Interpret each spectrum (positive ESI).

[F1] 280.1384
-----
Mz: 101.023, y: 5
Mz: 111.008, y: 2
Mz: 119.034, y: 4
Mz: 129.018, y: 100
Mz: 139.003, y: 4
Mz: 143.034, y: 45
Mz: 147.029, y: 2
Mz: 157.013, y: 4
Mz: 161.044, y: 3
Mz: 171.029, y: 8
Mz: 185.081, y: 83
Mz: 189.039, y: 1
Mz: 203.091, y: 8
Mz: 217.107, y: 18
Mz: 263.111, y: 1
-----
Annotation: No confident formula. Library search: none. Retention time: 5.8 min.

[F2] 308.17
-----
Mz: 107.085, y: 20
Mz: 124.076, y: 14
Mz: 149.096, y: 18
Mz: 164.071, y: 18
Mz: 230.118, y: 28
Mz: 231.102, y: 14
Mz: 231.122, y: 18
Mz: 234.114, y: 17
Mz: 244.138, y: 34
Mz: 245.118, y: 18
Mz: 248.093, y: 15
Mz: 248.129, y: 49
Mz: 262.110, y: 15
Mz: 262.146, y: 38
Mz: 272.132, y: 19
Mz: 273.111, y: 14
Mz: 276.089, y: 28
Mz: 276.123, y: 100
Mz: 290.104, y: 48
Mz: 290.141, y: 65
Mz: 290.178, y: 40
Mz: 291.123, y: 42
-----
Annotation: Fragments with one fitting formula: 107.085 C8H11+. No confident formula. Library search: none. Retention time: 5.8 min.

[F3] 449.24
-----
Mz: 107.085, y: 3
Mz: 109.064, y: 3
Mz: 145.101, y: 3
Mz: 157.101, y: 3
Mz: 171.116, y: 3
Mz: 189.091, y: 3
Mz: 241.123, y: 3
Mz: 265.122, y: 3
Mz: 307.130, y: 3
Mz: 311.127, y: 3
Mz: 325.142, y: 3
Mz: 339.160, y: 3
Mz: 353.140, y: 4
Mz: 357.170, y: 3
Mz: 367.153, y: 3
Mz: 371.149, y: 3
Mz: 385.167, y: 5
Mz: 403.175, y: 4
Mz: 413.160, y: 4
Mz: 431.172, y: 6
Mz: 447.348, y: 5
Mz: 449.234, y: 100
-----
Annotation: Fragments with one fitting formula: 157.101 C12H13+, 145.101 C11H13+, 109.064 C7H9O+, 107.085 C8H11+. No confident formula. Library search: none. Retention time: 5.8 min.

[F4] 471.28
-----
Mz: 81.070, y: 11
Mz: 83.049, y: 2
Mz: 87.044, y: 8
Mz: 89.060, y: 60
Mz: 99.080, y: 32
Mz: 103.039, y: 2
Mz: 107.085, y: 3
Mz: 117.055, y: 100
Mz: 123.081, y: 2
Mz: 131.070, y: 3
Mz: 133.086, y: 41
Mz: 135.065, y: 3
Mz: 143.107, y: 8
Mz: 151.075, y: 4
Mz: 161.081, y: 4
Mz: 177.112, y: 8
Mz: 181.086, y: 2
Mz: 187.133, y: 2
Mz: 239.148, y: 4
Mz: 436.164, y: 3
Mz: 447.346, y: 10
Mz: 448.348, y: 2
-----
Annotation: Fragments with one fitting formula: 143.107 C8H15O2+, 133.086 C6H13O3+, 117.055 C5H9O3+, 99.080 C6H11O+, 89.060 C4H9O2+, 87.044 C4H7O2+, 81.070 C6H9+. No confident formula. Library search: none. Retention time: 5.8 min.

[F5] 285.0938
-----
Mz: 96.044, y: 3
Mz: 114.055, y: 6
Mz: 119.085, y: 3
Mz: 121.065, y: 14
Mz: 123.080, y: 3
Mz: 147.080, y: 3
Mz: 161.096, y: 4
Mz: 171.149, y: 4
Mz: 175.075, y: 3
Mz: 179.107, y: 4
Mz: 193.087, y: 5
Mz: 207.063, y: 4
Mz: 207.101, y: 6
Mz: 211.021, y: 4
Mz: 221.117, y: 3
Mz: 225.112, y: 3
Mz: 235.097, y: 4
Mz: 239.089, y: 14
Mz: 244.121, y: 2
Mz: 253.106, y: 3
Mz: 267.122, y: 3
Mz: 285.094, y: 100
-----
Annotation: Fragments with one fitting formula: 123.080 C8H11O+, 121.065 C8H9O+, 119.085 C9H11+, 114.055 C5H8NO2+. No confident formula. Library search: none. Retention time: 5.9 min.

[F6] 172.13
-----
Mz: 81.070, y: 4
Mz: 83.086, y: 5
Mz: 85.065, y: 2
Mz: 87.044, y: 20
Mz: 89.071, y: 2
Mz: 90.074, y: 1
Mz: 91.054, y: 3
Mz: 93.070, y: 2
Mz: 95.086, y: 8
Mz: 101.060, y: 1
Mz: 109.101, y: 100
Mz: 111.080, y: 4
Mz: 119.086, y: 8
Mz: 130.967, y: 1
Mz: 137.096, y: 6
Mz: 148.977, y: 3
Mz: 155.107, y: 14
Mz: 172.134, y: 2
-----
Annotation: No confident formula. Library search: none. Retention time: 5.9 min.

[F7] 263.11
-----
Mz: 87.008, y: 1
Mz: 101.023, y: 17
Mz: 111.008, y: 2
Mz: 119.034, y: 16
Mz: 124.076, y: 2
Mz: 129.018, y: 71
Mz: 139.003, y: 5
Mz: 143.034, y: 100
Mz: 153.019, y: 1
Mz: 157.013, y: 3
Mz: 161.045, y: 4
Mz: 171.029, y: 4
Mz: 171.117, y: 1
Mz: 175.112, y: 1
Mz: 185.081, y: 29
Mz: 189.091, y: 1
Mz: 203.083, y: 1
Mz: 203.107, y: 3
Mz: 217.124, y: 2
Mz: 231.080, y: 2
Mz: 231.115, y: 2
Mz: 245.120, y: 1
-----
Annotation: No confident formula. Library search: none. Retention time: 6.0 min.

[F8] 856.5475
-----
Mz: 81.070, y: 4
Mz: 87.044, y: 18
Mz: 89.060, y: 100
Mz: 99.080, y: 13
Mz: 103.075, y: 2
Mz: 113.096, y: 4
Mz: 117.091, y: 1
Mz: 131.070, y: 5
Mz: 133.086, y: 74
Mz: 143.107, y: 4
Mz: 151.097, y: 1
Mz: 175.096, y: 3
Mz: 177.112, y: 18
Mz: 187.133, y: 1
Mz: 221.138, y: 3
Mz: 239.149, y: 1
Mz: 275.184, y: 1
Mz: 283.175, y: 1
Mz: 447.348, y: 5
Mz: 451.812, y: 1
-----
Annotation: Fragments with one fitting formula: 133.086 C6H13O3+, 131.070 C6H11O3+, 99.080 C6H11O+, 89.060 C4H9O2+, 87.044 C4H7O2+. No confident formula. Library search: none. Retention time: 6.1 min.

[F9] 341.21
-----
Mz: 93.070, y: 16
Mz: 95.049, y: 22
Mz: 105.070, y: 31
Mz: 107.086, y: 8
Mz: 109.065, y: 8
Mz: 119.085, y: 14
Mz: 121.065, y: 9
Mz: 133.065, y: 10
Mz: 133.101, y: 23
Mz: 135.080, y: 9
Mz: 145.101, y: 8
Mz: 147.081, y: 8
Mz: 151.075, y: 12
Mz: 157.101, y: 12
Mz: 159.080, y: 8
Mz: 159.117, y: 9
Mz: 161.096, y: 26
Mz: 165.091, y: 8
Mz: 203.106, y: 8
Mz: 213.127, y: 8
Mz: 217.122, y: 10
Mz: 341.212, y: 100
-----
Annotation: Fragments with one fitting formula: 159.117 C12H15+, 157.101 C12H13+, 145.101 C11H13+, 135.080 C9H11O+, 133.101 C10H13+, 121.065 C8H9O+, 119.085 C9H11+, 109.065 C7H9O+, 107.086 C8H11+, 105.070 C8H9+, 95.049 C6H7O+, 93.070 C7H9+. No confident formula. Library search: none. Retention time: 6.2 min.

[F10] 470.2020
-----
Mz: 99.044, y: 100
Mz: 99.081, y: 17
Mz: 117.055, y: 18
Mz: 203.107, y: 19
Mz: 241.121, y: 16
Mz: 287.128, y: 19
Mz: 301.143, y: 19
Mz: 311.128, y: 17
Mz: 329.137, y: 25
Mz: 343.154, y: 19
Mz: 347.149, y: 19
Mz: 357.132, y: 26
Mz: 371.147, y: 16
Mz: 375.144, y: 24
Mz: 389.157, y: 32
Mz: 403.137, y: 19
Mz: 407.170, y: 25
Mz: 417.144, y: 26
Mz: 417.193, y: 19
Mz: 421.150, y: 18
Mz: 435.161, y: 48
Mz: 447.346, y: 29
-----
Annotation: Fragments with one fitting formula: 117.055 C5H9O3+, 99.081 C6H11O+, 99.044 C5H7O2+. No confident formula. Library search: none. Retention time: 6.2 min.

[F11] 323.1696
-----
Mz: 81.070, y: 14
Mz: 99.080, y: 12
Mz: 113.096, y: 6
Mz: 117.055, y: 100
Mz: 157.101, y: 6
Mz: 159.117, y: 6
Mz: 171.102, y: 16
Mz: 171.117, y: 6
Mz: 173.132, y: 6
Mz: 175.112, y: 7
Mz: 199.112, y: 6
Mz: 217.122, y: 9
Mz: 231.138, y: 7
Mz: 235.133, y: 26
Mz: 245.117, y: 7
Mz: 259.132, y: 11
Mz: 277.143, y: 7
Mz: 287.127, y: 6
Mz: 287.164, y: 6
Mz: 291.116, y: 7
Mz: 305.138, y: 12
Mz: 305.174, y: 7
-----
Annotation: Fragments with one fitting formula: 171.102 C9H15O3+, 159.117 C12H15+, 117.055 C5H9O3+, 113.096 C7H13O+, 99.080 C6H11O+, 81.070 C6H9+. No confident formula. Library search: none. Retention time: 6.3 min.

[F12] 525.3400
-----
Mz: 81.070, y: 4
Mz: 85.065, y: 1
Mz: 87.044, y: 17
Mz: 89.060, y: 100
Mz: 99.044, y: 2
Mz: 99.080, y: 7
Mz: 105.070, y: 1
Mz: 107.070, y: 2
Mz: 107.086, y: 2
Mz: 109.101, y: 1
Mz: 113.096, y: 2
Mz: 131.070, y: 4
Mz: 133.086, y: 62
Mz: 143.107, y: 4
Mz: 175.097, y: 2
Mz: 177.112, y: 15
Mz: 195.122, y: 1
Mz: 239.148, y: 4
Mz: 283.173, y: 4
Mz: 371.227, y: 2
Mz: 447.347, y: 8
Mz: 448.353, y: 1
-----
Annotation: Fragments with one fitting formula: 133.086 C6H13O3+, 99.080 C6H11O+, 89.060 C4H9O2+, 87.044 C4H7O2+. No confident formula. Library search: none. Retention time: 6.4 min.

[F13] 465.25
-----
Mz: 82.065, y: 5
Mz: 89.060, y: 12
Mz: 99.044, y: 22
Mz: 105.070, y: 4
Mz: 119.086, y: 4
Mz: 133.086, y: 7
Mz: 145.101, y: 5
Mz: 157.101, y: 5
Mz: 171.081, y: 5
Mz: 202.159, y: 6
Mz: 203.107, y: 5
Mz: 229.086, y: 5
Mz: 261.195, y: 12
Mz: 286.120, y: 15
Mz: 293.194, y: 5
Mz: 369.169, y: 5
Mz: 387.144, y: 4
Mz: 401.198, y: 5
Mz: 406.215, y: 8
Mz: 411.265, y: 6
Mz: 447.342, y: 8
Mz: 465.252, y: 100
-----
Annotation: Fragments with one fitting formula: 157.101 C12H13+, 145.101 C11H13+, 133.086 C6H13O3+, 119.086 C9H11+, 105.070 C8H9+, 99.044 C5H7O2+, 89.060 C4H9O2+, 82.065 C5H8N+. No confident formula. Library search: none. Retention time: 6.4 min.

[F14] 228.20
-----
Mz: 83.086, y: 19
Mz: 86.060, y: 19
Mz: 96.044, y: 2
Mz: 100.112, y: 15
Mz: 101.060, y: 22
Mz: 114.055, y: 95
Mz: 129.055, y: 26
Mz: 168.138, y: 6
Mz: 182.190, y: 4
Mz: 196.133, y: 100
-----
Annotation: No confident formula. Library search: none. Retention time: 6.4 min.

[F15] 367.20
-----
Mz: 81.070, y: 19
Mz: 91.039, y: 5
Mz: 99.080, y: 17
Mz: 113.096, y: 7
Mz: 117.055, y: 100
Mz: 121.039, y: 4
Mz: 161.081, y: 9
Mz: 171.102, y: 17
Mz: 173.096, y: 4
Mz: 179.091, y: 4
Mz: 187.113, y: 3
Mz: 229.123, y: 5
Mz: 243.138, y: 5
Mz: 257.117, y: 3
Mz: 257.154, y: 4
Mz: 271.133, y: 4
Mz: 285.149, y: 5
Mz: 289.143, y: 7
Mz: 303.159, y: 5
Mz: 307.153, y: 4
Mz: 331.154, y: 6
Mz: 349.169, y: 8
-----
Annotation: Fragments with one fitting formula: 171.102 C9H15O3+, 161.081 C7H13O4+, 117.055 C5H9O3+, 113.096 C7H13O+, 99.080 C6H11O+, 91.039 C3H7O3+, 81.070 C6H9+. No confident formula. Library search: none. Retention time: 6.5 min.

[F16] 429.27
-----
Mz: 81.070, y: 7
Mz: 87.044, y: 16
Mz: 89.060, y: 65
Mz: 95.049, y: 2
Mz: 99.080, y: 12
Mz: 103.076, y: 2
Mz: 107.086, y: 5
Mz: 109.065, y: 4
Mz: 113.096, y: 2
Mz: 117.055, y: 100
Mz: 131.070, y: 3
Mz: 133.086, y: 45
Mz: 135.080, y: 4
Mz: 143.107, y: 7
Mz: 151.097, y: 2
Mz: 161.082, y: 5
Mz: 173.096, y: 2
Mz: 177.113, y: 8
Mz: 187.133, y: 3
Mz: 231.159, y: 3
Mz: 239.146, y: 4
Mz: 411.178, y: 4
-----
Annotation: Fragments with one fitting formula: 143.107 C8H15O2+, 133.086 C6H13O3+, 117.055 C5H9O3+, 99.080 C6H11O+, 89.060 C4H9O2+, 87.044 C4H7O2+, 81.070 C6H9+. No confident formula. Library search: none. Retention time: 6.7 min.

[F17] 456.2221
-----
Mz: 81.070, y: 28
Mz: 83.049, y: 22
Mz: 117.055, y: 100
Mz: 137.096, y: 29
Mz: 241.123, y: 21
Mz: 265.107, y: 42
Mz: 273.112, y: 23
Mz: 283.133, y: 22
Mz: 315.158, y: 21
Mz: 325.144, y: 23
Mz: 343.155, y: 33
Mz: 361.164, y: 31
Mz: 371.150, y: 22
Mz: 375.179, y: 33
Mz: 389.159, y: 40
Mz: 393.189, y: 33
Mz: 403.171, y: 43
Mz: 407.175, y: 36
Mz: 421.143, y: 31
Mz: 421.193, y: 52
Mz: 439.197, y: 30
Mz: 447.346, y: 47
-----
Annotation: Fragments with one fitting formula: 137.096 C9H13O+, 117.055 C5H9O3+, 83.049 C5H7O+, 81.070 C6H9+. No confident formula. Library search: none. Retention time: 6.7 min.

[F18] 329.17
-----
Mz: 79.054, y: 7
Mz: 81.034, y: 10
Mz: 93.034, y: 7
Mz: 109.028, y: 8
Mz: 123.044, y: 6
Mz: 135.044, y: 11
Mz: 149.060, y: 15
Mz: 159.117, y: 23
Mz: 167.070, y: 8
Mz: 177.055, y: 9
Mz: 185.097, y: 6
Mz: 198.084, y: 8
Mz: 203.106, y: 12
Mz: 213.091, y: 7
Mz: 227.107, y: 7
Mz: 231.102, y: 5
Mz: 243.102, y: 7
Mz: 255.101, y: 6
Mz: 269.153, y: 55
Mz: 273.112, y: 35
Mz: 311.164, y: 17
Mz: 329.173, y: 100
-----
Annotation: Probably not a sample metabolite as such: calcium adduct ion, CaC15H31NO2S+. Confidence 0.51. Retention time: 6.8 min.

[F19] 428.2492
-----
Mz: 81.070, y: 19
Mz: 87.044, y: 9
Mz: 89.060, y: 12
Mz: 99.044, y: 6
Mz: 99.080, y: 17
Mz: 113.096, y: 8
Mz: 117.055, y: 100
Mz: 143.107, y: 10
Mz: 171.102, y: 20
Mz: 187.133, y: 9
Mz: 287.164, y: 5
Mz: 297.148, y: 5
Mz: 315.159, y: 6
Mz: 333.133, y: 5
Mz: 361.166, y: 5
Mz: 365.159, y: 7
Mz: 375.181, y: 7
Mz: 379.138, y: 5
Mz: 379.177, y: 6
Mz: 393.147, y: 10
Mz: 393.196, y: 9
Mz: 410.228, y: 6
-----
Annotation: Fragments with one fitting formula: 171.102 C9H15O3+, 143.107 C8H15O2+, 117.055 C5H9O3+, 113.096 C7H13O+, 99.080 C6H11O+, 99.044 C5H7O2+, 89.060 C4H9O2+, 87.044 C4H7O2+, 81.070 C6H9+. No confident formula. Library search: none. Retention time: 6.8 min.

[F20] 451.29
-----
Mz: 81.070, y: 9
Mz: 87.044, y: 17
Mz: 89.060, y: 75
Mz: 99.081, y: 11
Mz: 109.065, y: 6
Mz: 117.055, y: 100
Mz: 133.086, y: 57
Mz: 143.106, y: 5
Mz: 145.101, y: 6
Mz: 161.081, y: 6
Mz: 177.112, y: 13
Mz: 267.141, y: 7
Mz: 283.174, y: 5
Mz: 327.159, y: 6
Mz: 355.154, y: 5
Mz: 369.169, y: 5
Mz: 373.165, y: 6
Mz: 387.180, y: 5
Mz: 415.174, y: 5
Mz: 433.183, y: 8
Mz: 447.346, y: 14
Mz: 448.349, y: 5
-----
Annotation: Fragments with one fitting formula: 145.101 C11H13+, 143.106 C8H15O2+, 133.086 C6H13O3+, 117.055 C5H9O3+, 109.065 C7H9O+, 99.081 C6H11O+, 89.060 C4H9O2+, 87.044 C4H7O2+, 81.070 C6H9+. No confident formula. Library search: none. Retention time: 6.8 min.

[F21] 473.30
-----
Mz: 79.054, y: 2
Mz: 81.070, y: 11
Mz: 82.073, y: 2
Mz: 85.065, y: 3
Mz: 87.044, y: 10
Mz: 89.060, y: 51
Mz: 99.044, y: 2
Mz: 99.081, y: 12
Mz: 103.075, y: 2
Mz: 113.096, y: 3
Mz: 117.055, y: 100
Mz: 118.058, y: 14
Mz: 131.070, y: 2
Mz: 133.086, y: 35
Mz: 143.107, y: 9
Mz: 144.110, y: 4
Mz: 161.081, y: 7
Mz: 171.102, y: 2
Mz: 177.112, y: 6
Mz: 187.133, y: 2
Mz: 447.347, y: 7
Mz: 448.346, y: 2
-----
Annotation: Fragments with one fitting formula: 143.107 C8H15O2+, 133.086 C6H13O3+, 117.055 C5H9O3+, 99.081 C6H11O+, 89.060 C4H9O2+, 87.044 C4H7O2+, 81.070 C6H9+. No confident formula. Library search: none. Retention time: 6.8 min.

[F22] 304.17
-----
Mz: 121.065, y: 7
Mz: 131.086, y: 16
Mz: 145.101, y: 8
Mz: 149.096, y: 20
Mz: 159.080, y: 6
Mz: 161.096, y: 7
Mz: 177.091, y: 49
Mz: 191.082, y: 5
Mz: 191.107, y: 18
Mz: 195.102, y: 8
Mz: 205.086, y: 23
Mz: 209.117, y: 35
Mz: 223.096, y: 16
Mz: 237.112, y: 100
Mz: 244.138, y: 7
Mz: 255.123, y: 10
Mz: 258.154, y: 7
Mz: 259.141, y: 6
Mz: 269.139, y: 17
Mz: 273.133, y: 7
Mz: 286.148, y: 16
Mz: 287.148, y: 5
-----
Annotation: Fragments with one fitting formula: 145.101 C11H13+, 131.086 C10H11+, 121.065 C8H9O+. No confident formula. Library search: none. Retention time: 6.9 min.

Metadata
Source given for the study: environmental samples
Acquired on: Q Exactive
Preparation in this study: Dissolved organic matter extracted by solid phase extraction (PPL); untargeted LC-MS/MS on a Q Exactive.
Sample metadata: material: coral reef dissolved organic matter (PPL extract); setting: coral reef incubation experiment; extract: solid phase extraction PPL
Dataset: Coral reef DOM - REACTOME Hawaii 2017
Tags: Coral, Incubation, Marine DOM
